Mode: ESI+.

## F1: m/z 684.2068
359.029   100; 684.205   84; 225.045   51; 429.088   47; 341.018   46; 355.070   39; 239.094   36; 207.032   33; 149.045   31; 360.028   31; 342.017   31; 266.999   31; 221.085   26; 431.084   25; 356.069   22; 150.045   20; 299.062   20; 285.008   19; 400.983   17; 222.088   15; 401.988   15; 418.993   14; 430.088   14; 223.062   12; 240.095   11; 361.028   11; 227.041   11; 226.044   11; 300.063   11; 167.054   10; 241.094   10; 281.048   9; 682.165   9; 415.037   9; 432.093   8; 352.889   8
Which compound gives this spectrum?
Reads as siloxane background ion. (p = 0.95). Retention 13.3 min.

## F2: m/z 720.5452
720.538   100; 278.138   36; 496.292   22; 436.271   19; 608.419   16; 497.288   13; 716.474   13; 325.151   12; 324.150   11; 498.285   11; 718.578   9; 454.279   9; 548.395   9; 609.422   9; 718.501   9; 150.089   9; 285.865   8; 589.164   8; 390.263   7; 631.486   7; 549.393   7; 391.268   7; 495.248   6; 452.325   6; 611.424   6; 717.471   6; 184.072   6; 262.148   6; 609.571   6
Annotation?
Tentative composition C39H77NO8P+. What was isolated is the M+2 isotope of that ion. Retention 12.2 min.

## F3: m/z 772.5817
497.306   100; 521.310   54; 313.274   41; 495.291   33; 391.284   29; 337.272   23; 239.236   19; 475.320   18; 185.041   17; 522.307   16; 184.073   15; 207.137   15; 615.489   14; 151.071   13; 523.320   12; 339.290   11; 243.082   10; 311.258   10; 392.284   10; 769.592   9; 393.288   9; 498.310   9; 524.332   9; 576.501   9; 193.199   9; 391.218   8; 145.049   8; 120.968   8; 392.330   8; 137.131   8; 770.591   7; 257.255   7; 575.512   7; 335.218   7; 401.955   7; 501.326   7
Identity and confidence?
Tentative composition C43H83NO8P+. (p = 0.58). Retention 12.3 min.
Assigned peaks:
  576.501 C36H66NO4+
  524.332 C25H51NO8P+
  475.320 C25H48O6P+
  391.284 C24H39O4+
  339.290 C21H39O3+
  337.272 C21H37O3+
  335.218 C20H31O4+
  313.274 C19H37O3+
  311.258 C19H35O3+
  243.082 C18H11O+
  239.236 C16H31O+
  207.137 C13H19O2+
  184.073 C5H15NO4P+
  145.049 C6H9O4+
  137.131 C10H17+
  120.968 C2H2O4P+

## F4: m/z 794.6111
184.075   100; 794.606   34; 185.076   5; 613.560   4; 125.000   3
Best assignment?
Likely formula C46H84NO7P ([M+H]+, ion C46H85NO7P+). (p = 0.81). Retention 14.2 min.

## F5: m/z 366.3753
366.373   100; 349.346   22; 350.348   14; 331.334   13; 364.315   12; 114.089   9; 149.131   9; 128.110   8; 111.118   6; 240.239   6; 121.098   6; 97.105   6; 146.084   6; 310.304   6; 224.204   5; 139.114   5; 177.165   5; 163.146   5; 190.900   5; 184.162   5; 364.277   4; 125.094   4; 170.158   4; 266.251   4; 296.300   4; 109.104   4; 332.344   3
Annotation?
Probably FA 24:1 amide, C24H47NO, as [M+H]+. Retention 11.4 min.

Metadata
Source: Cyanobacteria
MS platform: maXis
Preparation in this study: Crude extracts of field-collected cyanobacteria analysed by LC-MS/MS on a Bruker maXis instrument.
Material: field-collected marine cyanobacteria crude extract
Method: maXis LC-MS/MS
Study: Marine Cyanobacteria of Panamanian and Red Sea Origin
